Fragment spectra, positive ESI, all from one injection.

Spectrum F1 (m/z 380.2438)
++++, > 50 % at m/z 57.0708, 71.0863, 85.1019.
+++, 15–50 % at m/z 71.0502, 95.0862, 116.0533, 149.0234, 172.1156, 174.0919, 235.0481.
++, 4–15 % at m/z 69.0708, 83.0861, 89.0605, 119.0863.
Ion formula probably C21H34NO5+. Confidence 0.86. RT = 35.0 min.
Annotated peaks: 149.0234 C8H5O3+; 119.0863 C9H11+; 95.0862 C7H11+; 85.1019 C6H13+; 83.0861 C6H11+; 71.0863 C5H11+; 71.0502 C4H7O+; 69.0708 C5H9+; 57.0708 C4H9+

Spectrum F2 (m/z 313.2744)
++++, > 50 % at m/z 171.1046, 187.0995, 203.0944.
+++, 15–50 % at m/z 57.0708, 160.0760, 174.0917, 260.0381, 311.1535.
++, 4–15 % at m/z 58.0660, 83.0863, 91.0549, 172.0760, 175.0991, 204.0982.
Ion formula probably C19H37O3+. Another ion of the same compound would help confirm this. RT = 35.0 min

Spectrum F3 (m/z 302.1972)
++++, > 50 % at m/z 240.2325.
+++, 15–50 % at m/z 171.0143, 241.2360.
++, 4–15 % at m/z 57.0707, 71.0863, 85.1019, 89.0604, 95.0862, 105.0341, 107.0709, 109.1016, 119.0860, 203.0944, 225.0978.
Small ions: 109.1016 C8H13+, 107.0709 C4H11O3+, 95.0862 C7H11+, 89.0604 C4H9O2+, 85.1019 C6H13+, 71.0863 C5H11+, 57.0707 C4H9+. RT = 35.1 min

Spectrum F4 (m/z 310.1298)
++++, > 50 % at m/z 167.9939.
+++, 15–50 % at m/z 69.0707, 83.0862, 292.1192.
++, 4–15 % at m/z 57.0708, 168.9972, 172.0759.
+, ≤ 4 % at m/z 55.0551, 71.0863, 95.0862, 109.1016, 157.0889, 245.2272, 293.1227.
C16H24NOS2+; most likely C16H23NOS2 as [M+H]+. No structure assigned. Likely class: Benzothiazoles. Confidence 0.78. RT = 35.1 min.
Annotated peaks: 292.1192 C16H22NS2+ loss of H2O; 172.0759 C11H10NO+ loss of C5H14S2; 167.9939 C7H6NS2+ loss of C9H18O; 83.0862 C6H11+; 69.0707 C5H9+; 57.0708 C4H9+

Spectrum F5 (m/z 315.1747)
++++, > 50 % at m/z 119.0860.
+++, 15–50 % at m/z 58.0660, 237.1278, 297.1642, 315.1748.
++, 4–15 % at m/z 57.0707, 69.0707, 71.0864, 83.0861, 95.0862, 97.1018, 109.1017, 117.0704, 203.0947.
Candidate ion formulas, none certain: C15H27N2O3S+, score 0.13. Neutral losses: H2O to 297.1642, C6H6 to 237.1278. Small ions: 119.0860 C9H11+, 117.0704 C9H9+, 109.1017 C8H13+, 97.1018 C7H13+, 95.0862 C7H11+, 83.0861 C6H11+, 71.0864 C5H11+, 69.0707 C5H9+, 58.0660 C3H8N+, 57.0707 C4H9+. RT = 35.1 min

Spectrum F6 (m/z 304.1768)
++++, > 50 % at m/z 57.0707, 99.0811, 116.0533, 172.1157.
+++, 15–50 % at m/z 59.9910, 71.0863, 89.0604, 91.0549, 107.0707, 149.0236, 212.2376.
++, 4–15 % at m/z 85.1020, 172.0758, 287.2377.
C15H30NOS2+; most likely C15H29NOS2 as [M+H]+. No structure assigned. This scan alone may not settle the call. Confidence 0.78. RT = 35.1 min.
Annotated peaks: 212.2376 C14H30N+ loss of COS2; 172.1157 C9H18NS+ loss of C6H12OS; 116.0533 C5H10NS+ loss of C10H20OS; 99.0811 C6H11O+; 91.0549 C7H7+; 85.1020 C6H13+; 71.0863 C5H11+; 59.9910 CH2NS+; 57.0707 C4H9+

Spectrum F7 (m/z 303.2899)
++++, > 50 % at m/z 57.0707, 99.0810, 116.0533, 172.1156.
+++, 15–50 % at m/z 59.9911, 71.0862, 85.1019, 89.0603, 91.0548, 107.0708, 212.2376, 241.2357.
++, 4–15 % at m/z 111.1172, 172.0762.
The ion is C18H39O3+. Another ion of the same compound would help confirm this. RT = 35.1 min

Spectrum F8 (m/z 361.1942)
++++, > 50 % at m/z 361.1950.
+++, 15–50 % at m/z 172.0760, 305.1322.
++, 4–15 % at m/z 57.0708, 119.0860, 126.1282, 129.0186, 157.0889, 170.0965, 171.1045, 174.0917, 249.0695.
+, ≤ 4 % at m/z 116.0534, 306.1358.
Neutral losses: C4H8 to 305.1322. Small ions: 126.1282 C8H16N+, 119.0860 C9H11+, 57.0708 C4H9+. RT = 35.1 min

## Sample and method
Source given for the study: environmental samples
Material: fracking fluid
Method: amino acid targeted analysis
Title: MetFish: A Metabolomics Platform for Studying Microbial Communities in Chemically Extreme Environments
